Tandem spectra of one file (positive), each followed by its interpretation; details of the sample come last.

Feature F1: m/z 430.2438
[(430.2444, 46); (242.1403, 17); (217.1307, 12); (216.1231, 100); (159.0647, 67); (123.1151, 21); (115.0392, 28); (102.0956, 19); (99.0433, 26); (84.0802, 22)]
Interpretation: Likely COC(=O)CCC(=O)OCCN1C(C)(C)CC(OC(=O)CCC(=O)OC)CC1(C)C (C21H35NO8, [M+H]+). Class: Carboxylic acids and derivatives. RT 2.2 min.
Possible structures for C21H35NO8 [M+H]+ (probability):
COC(=O)CCC(=O)OCCN1C(C)(C)CC(OC(=O)CCC(=O)OC)CC1(C)C: 77%
other: 23%
Peaks:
84.0802 C5H10N+ tetrahydropyridinium (piperidine type)
99.0433 C5H7O2+
115.0392 C5H7O3+ (piece *C(=O)CCC(=O)OC)
123.1151 C9H15+
159.0647 C7H11O4+ (piece *CCOC(=O)CCC(=O)OC)
216.1231 C10H18NO4+
242.1403 C12H20NO4+
430.2444 C21H36NO8+ precursor

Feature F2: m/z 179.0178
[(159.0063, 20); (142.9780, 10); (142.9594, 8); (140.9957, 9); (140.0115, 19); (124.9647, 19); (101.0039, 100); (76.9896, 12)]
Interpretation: Tentative composition C4H12NaO2S2+. RT 1.1 min.
Peaks:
101.0039 C2H6NaOS+ loss of C2H6OS

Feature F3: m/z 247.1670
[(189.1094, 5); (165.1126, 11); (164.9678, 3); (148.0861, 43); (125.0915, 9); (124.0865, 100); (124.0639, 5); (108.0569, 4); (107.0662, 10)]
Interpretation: Tentative composition C12H19N6+. RT 7.8 min.
Peaks:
124.0865 C6H10N3+
148.0861 C8H10N3+ loss of C4H9N3
165.1126 C8H13N4+ loss of C4H6N2

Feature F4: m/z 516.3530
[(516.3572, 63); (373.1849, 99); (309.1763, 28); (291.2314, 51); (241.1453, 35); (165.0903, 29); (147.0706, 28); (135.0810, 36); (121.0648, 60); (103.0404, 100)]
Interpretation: The ion is C27H50NO8+. This scan alone may not settle the call. RT 4.1 min.
Peaks:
103.0404 C4H7O3+
121.0648 C8H9O+
135.0810 C9H11O+
165.0903 C10H13O2+
241.1453 C13H21O4+
291.2314 C19H31O2+
373.1849 C18H29O8+
516.3572 C27H50NO8+ precursor

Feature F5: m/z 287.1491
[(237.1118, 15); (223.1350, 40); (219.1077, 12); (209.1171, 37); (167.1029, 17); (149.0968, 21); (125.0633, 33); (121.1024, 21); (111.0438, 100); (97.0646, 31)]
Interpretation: Likely CCC(C)(C(=O)CC1C(=O)OC(C)(O)C1C)C(=O)OC (C14H22O6, [M+H]+). Class: Fatty Acyls. RT 2.8 min.
Possible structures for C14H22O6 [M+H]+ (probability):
CCC(C)(C(=O)CC1C(=O)OC(C)(O)C1C)C(=O)OC: 85%
other: 15%
Peaks:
97.0646 C6H9O+
111.0438 C6H7O2+
121.1024 C9H13+
149.0968 C10H13O+
209.1171 C12H17O3+ loss of C2H6O3
223.1350 C13H19O3+ loss of CH2O2 + H2O
237.1118 C13H17O4+ loss of CH6O2

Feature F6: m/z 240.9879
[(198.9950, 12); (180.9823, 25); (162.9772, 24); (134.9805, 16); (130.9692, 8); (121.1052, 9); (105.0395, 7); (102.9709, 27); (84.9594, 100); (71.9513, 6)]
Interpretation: Likely inorganic or metal-containing ion. RT 7.9 min.

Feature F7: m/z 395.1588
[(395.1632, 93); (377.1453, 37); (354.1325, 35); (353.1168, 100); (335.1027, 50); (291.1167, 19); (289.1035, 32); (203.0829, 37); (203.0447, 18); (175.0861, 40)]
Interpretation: Tentative composition C22H23N2O5+. RT 2.4 min.
Peaks:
175.0861 C10H11N2O+
203.0447 C10H7N2O3+
203.0829 C11H11N2O2+
335.1027 C19H15N2O4+ loss of C3H8O
353.1168 C19H17N2O5+ loss of C3H6
354.1325 C20H20NO5+ loss of C2H3N
377.1453 C22H21N2O4+ loss of H2O
395.1632 C22H23N2O5+ precursor

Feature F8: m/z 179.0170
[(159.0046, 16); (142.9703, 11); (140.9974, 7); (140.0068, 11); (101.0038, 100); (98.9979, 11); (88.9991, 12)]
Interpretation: Tentative composition C4H12NaO2S2+. This scan alone may not settle the call. RT 0.8 min.
Peaks:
101.0038 C2H6NaOS+ loss of C2H6OS

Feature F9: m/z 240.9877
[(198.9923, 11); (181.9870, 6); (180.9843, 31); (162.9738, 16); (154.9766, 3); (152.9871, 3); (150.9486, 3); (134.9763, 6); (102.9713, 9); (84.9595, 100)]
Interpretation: Likely inorganic or metal-containing ion. RT 7.9 min.

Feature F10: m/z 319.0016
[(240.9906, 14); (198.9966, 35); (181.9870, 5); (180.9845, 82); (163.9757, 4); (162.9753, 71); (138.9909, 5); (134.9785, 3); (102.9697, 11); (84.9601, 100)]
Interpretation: Likely inorganic or metal-containing ion. RT 8.0 min.

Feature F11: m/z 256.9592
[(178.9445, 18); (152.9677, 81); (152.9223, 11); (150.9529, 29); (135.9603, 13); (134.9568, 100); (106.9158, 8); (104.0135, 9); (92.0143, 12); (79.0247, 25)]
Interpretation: Likely inorganic or metal-containing ion. RT 8.0 min.

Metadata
Acquired on: Maxis II HD Bruker q-TOF
Material: (2R)-2-[(2R,5S)-5-[(2S)-2-hydroxybutyl]oxolan-2-yl]propanoic acid
Run type: standard
Dataset: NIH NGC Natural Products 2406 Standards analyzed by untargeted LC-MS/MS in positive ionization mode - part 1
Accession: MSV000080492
